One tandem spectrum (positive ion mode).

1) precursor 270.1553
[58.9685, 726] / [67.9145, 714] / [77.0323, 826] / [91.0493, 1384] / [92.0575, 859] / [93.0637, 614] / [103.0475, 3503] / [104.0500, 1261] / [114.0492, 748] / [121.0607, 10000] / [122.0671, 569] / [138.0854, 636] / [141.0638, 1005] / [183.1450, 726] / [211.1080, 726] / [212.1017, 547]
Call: No confident formula. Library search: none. tR 0.5 min.

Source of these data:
Source given for the study: Homo sapiens
Mass spectrometer: maXis
Preparation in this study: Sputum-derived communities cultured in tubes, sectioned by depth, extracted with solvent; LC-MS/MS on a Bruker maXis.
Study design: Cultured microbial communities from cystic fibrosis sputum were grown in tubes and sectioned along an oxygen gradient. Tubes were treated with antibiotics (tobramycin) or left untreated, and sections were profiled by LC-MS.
Treatment: untreated
Material: sputum culture section
Data set: 3D WinCF Tubes
